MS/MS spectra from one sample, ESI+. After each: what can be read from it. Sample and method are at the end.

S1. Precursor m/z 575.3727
[126.022,154] (C2H8NO3S+)
[145.101,144] (C11H13+)
[148.004,524]
[253.191,204] (C14H25N2O2+)
[379.298,271]
[502.299,394]
[504.313,999] (C29H46NO4S+ (loss of H9NO3))
[505.325,618]
[524.283,405]
[542.289,399]
Annotation: [M+NH4]+ of C29H51NO7S; a weak lead is CC(CCCC(C)C1CCC2C3C(O)CC4CC(O)CCC4(C)C3CC(O)C12C)C(=O)NCCS(=O)(=O)O or something close to it. Confidence 0.51. It comes off at 297 s.
Structure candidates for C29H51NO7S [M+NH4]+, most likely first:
CC(CCCC(C)C1CCC2C3C(O)CC4CC(O)CCC4(C)C3CC(O)C12C)C(=O)NCCS(=O)(=O)O, p=26%
CC(CCCC(C)C1CCC2C3C(O)CC4CC(O)CC(O)C4(C)C3CCC12C)C(=O)NCCS(=O)(=O)O, p=4%
none of these, p=70%

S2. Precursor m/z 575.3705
[126.022,162] (C2H8NO3S+)
[148.003,288]
[250.110,118]
[253.194,136] (C19H25+)
[379.297,272]
[502.297,215]
[504.312,999]
[505.317,278]
[524.278,351]
[542.289,173]
Annotation: [M+NH4]+ of C29H51NO7S; a weak lead is CC(CCCC(C)C1CCC2C3C(O)CC4CC(O)CCC4(C)C3CC(O)C12C)C(=O)NCCS(=O)(=O)O or something close to it. Confidence 0.51. It comes off at 295 s.
Structure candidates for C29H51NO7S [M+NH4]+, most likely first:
CC(CCCC(C)C1CCC2C3C(O)CC4CC(O)CCC4(C)C3CC(O)C12C)C(=O)NCCS(=O)(=O)O, p=26%
CC(CCCC(C)C1CCC2C3C(O)CC4CC(O)CC(O)C4(C)C3CCC12C)C(=O)NCCS(=O)(=O)O, p=4%
none of these, p=70%

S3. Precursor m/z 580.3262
[148.004,999]
[524.279,334]
[525.282,142]
[526.293,524]
[527.295,140]
[528.298,61]
[542.290,136]
[544.300,168]
[560.301,69]
[562.313,94] (C29H49NNaO6S+ (loss of H2O))
Annotation: [M+Na]+ of C29H51NO7S; a weak lead is CC(CCCC(C)C1CCC2C3C(O)CC4CC(O)CCC4(C)C3CC(O)C12C)C(=O)NCCS(=O)(=O)O or something close to it. Likely class: Steroids and steroid derivatives. Confidence 0.51. It comes off at 294 s.
Structure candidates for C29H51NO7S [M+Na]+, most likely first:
CC(CCCC(C)C1CCC2C3C(O)CC4CC(O)CCC4(C)C3CC(O)C12C)C(=O)NCCS(=O)(=O)O, p=10%
CC(CCCC(C)C1CCC2C3C(O)CC4CC(O)CC(O)C4(C)C3CCC12C)C(=O)NCCS(=O)(=O)O, p=5%
none of these, p=85%

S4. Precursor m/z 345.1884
[131.088,83]
[141.019,72] (C6H5O4+)
[151.078,218]
[171.112,84]
[183.116,73]
[231.037,91]
[273.166,999] (C12H26NaO5+ (loss of C3H4O2))
[274.167,154]
[278.121,174]
[345.189,494] (C15H30NaO7+ (precursor))
Annotation: Likely formula C15H30O7 ([M+Na]+, ion C15H30NaO7+). A better scan would help confirm this. Confidence 0.91. It comes off at 223 s.
Structure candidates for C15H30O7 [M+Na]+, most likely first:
CC(O)COC(C)COC(C)COC(C)COCCC(=O)O, p=20%
CC(O)COC(C)COC(C)COC(C)COC(C)C(=O)O (in silico), p=11%
CCCCOCCOCCOCCOCCOCCC(=O)O, p=6%
none of these, p=63%

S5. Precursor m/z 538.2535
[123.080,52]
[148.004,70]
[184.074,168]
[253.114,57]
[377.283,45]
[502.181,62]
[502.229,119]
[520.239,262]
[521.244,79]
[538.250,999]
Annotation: No confident match or formula. It comes off at 286 s.

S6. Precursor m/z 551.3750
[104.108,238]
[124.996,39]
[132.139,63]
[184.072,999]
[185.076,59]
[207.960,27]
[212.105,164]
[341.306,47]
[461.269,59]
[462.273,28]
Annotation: Small ions: 132.139 C7H18NO+, 104.108 C5H14NO+. It comes off at 395 s.

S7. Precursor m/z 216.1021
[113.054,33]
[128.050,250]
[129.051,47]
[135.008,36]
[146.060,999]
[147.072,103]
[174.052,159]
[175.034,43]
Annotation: Candidate ion formulas, none certain: C13H14NO2+, score 0.87. If right, neutral C13H13NO2, [M+H]+. Assuming C13H14NO2+: main product ions: 146.060 C9H8NO+, 128.050 C9H6N+. It comes off at 288 s.

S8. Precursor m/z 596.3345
[121.101,108] (C9H13+)
[130.049,352] (C5H8NO3+)
[145.063,91]
[160.008,91]
[177.032,999]
[178.025,155] (C7H4N3O3+)
[231.044,172]
[288.066,176]
[306.076,112]
[383.327,112] (C22H43N2O3+)
Annotation: Likely formula C30H49N3O7S ([M+H]+, ion C30H50N3O7S+). A better scan would help confirm this. Confidence 0.82. It comes off at 326 s.
Structure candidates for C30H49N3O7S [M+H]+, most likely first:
CC(C)=CCCC(C)=CCCC(C)=CCCC(C)=CCS(=O)CC(NC(=O)CCC(N)C(=O)O)C(=O)NCC(=O)O (in silico), p=17%
none of these, p=83%

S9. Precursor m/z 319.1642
[134.061,234] (C8H8NO+)
[135.066,131] (C5H11O4+)
[136.076,152] (C8H10NO+)
[139.037,138]
[148.076,999] (C9H10NO+)
[149.079,310]
[166.087,795] (C9H12NO2+)
[176.073,138]
[194.083,540]
[201.067,201] (C11H9N2O2+)
Annotation: Best ion formula, uncertain: C17H23N2O4+. Confidence 0.54. It comes off at 222 s.

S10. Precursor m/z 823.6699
[146.983,139] (C4H4O4P+)
[184.073,999] (C5H15NO4P+)
[185.080,124]
[200.953,85]
[640.600,299]
[641.579,139]
[764.483,61]
[764.582,264]
[765.613,107] (C46H86O6P+ (loss of C2H6N2))
[766.564,75]
Annotation: Best ion formula, uncertain: C48H92N2O6P+. Confidence 0.59. It comes off at 444 s.

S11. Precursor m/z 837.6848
[146.982,266] (C2H5NaO4P+)
[184.073,999]
[226.955,81]
[654.611,420]
[655.618,175]
[778.608,432] (C44H86NNaO6P+ (loss of C3H9N))
[779.548,70]
[779.612,198]
[780.623,70] (C44H88NNaO6P+ (loss of C3H7N))
[837.677,247] (C47H95N2NaO6P+ (precursor))
Annotation: Best ion formula, uncertain: C47H95N2NaO6P+. Confidence 0.74. It comes off at 470 s.

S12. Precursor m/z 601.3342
[98.981,52]
[109.102,18]
[155.011,168]
[173.022,34]
[261.036,42] (C6H14O9P+)
[267.265,26]
[335.064,21]
[341.304,999] (C21H41O3+)
[342.306,288]
[343.304,40]
Annotation: Probably LPI 18:0, C27H53O12P, as [M+H]+. Confidence 0.77. It comes off at 401 s.

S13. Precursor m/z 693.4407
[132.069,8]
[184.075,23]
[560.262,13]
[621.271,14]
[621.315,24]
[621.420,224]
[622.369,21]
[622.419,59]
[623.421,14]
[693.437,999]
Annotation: Best ion formula, uncertain: C33H66NaO13+. Confidence 0.60. It comes off at 331 s.
Structure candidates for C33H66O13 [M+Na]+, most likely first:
CCCCCCCCCCOCCOCCOCCOCCOCCOCCOCCOCCOCCOCCOCCC(=O)O, p=46%
none of these, p=54%

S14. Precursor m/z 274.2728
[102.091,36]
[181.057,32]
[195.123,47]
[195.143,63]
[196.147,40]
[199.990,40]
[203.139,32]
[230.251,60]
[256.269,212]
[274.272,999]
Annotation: The ion is C16H36NO2+. A better scan would help confirm this. It comes off at 287 s.

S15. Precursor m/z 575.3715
[148.004,585]
[253.194,228] (C19H25+)
[281.221,146] (C16H29N2O2+)
[379.296,218]
[502.300,403]
[503.297,143]
[504.312,999] (C29H46NO4S+ (loss of H9NO3))
[505.313,296]
[524.279,530]
[542.284,258]
Annotation: Likely formula C29H51NO7S ([M+NH4]+, ion C29H55N2O7S+). Confidence 0.71. It comes off at 294 s.
Structure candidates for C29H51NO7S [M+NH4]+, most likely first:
CC(CCCC(C)C1CCC2C3C(O)CC4CC(O)CCC4(C)C3CC(O)C12C)C(=O)NCCS(=O)(=O)O, p=17%
none of these, p=83%

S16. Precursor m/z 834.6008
[146.983,153] (C4H4O4P+)
[184.074,999] (C5H15NO4P+)
[185.075,97]
[327.227,54] (C15H36O5P+)
[651.536,74]
[654.613,201]
[655.612,48]
[778.610,155] (C46H85NO6P+ (loss of C2O2))
[779.599,60] (C46H84O7P+ (loss of C2HNO))
[834.598,53] (C48H85NO8P+ (precursor))
Annotation: Likely formula C48H84NO8P ([M+H]+, ion C48H85NO8P+). Confidence 0.91. It comes off at 459 s.

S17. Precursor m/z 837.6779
[146.984,136] (C4H4O4P+)
[184.073,999]
[185.078,67]
[651.531,53]
[654.613,217]
[655.470,35]
[655.609,120]
[778.610,225] (C44H86NNaO6P+ (loss of C3H9N))
[779.615,122]
[837.677,143] (C47H95N2NaO6P+ (precursor))
Annotation: Best ion formula, uncertain: C47H95N2NaO6P+. Confidence 0.74. It comes off at 462 s.

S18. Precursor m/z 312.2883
[109.103,50]
[126.096,39]
[264.267,217] (C18H34N+ (loss of CH4O2))
[265.270,70]
[266.284,168] (C18H36N+ (loss of CH2O2))
[267.289,73]
[276.263,139]
[294.279,999] (C19H36NO+ (loss of H2O))
[295.279,270]
[312.288,199] (C19H38NO2+ (precursor))
Annotation: The ion is C19H38NO2+. A better scan would help confirm this. Confidence 0.98. It comes off at 317 s.

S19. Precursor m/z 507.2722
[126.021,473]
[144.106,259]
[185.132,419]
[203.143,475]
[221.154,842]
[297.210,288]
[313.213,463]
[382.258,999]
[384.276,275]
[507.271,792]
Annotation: Unknown. It comes off at 229 s.

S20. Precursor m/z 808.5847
[146.982,564]
[164.996,62] (C4H6O5P+)
[184.073,999] (C5H15NO4P+)
[603.533,127]
[604.537,90] (C35H75NO4P+)
[625.519,211]
[626.520,113]
[749.506,155] (C43H74O8P+ (loss of C3H9N))
[750.509,95] (C42H73NO8P+ (loss of C4H10))
[808.584,204] (C46H83NO8P+ (precursor))
Annotation: Probably PC 38:5, C46H82NO8P, as [M+H]+. A better scan would help confirm this. Confidence 0.85. It comes off at 436 s.

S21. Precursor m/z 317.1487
[126.023,46]
[173.073,50]
[201.138,61] (C13H17N2+)
[212.108,123] (C14H14NO+)
[214.109,59] (C10H16NO4+)
[228.087,49]
[229.134,607] (C14H17N2O+ (loss of C3H4O3))
[230.137,91]
[257.127,999] (C15H17N2O2+ (loss of C2H4O2))
[258.131,166]
Annotation: Likely formula C17H20N2O4 ([M+H]+, ion C17H21N2O4+). Confidence 0.85. It comes off at 236 s.

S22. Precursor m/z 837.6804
[146.979,198]
[184.073,999]
[185.077,74]
[651.528,74]
[654.618,258]
[655.624,168]
[778.608,237] (C44H86NNaO6P+ (loss of C3H9N))
[779.566,83]
[779.605,120] (C43H85N2NaO6P+ (loss of C4H10))
[837.679,198] (C47H95N2NaO6P+ (precursor))
Annotation: Best ion formula, uncertain: C47H95N2NaO6P+. Confidence 0.74. It comes off at 471 s.

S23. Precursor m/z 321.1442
[164.070,177] (C9H10NO2+)
[216.104,102] (C13H14NO2+)
[229.133,339] (C14H17N2O+ (loss of C2H4O4))
[230.119,199] (C14H16NO2+ (loss of C2H5NO3))
[257.127,999] (C15H17N2O2+ (loss of CH2O2 + H2O))
[258.112,922] (C15H16NO3+ (loss of CH5NO2))
[259.117,180]
[285.125,115] (C16H17N2O3+ (loss of 2 H2O))
[303.129,86]
[304.117,231] (C16H18NO5+ (loss of NH3))
Annotation: Likely formula C16H20N2O5 ([M+H]+, ion C16H21N2O5+). Confidence 0.77. It comes off at 210 s.

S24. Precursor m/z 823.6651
[146.982,270]
[184.072,999]
[185.078,68]
[640.596,238]
[641.605,103]
[642.607,58]
[764.587,185] (C43H84NNaO6P+ (loss of C3H9N))
[765.614,69] (C44H87NaO6P+ (loss of C2H6N2))
[766.583,69]
[823.660,74] (C46H93N2NaO6P+ (precursor))
Annotation: Best ion formula, uncertain: C46H93N2NaO6P+. Confidence 0.89. It comes off at 478 s.

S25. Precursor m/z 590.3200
[104.108,399] (C5H14NO+)
[146.982,371] (C2H5NaO4P+)
[184.075,118]
[385.279,55]
[407.247,87]
[487.227,59]
[531.244,999] (C27H41NaO7P+ (loss of C3H9N))
[532.251,346]
[533.259,45] (C27H43NaO7P+ (loss of C3H7N))
[590.320,79] (C30H50NNaO7P+ (precursor))
Annotation: Tentatively the lipid LPC 22:6 (C30H50NO7P, [M+Na]+). Confidence 0.61. It comes off at 350 s.

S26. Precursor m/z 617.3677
[199.024,324] (C8H7O6+)
[217.032,375] (C6H10NaO7+)
[351.969,198]
[393.967,245]
[441.332,999] (C27H46NaO3+)
[442.320,224]
[455.981,213]
[477.988,273]
[540.003,365]
[560.266,208]
Annotation: Likely formula C33H54O9 ([M+Na]+, ion C33H54NaO9+). A better scan would help confirm this. Confidence 0.89. It comes off at 329 s.

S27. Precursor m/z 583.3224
[98.986,101]
[109.030,76]
[155.010,999] (C3H8O5P+)
[184.067,99]
[197.083,62] (C10H13O4+)
[249.270,45]
[267.265,50]
[268.274,44]
[341.307,190] (C21H41O3+)
[459.222,56]
Annotation: Probably LPI 18:0, C27H53O12P, as [M+H-H2O]+. Confidence 0.73. It comes off at 401 s.

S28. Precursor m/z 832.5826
[146.981,175] (C2H5NaO4P+)
[184.074,999]
[185.077,41]
[649.510,171]
[650.516,87]
[651.523,43]
[654.609,46]
[773.509,74] (C43H75NaO8P+ (loss of C3H9N))
[774.517,39]
[832.573,87]
Annotation: Best ion formula, uncertain: C46H84NNaO8P+. Confidence 0.61. It comes off at 477 s.

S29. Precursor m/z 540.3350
[161.132,404] (C12H17+)
[175.148,397] (C13H19+)
[201.163,936] (C15H21+)
[215.181,374]
[255.214,304] (C16H31S+)
[351.303,421] (C26H39+)
[379.298,999] (C27H39O+)
[380.301,360]
[504.314,887] (C29H46NO4S+ (loss of 2 H2O))
[505.314,311]
Annotation: The ion is C29H50NO6S+. A better scan would help confirm this. Confidence 0.95. It comes off at 321 s.

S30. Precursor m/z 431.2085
[107.085,553] (C8H11+)
[133.101,706] (C10H13+)
[147.118,776] (C11H15+)
[159.119,600] (C9H19S+)
[185.133,642] (C14H17+)
[189.125,450]
[253.197,526]
[279.210,806]
[297.219,999]
[315.235,802] (C18H35O2S+)
Annotation: Best ion formula, uncertain: C21H35O7S+. A better scan would help confirm this. Confidence 0.68. It comes off at 225 s.

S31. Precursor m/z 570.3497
[104.110,563]
[125.002,97]
[140.064,108]
[146.986,246]
[163.152,113]
[184.074,705]
[251.065,152]
[511.280,999] (C25H45NaO7P+ (loss of C3H9N))
[512.280,272] (C24H44NNaO7P+ (loss of C4H10))
[568.301,469]
Annotation: Tentatively the lipid LPC 20:2 (C28H54NO7P, [M+Na]+). Confidence 0.53. It comes off at 374 s.

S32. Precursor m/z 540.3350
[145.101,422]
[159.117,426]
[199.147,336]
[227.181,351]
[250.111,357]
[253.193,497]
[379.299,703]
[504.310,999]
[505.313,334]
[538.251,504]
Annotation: Small ions: 159.117 C12H15+, 145.101 C11H13+. It comes off at 294 s.

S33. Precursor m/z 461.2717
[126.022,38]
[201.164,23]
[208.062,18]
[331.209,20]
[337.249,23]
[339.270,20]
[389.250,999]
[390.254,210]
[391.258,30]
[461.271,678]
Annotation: Likely formula C21H42O9 ([M+Na]+, ion C21H42NaO9+). A better scan would help confirm this. Confidence 0.73. It comes off at 263 s.
Structure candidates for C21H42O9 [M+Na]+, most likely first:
CC(O)COC(C)COC(C)COC(C)COC(C)COC(C)COCCC(=O)O, p=17%
CC(O)COC(C)COC(C)COC(C)COC(C)COC(C)COC(C)C(=O)O (in silico), p=8%
none of these, p=75%

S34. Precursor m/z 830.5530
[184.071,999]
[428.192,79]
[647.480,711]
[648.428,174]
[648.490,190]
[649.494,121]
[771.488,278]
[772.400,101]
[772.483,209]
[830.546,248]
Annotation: Best ion formula, uncertain: C42H82NNaO11P+. Confidence 0.81. It comes off at 406 s.

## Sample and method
Source given for the study: animalia
Acquired on: maXis
Preparation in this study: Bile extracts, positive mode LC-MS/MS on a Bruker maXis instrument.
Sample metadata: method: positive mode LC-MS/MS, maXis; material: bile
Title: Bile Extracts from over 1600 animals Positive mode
Keywords: Bile Acids, Animals, Bile Salts
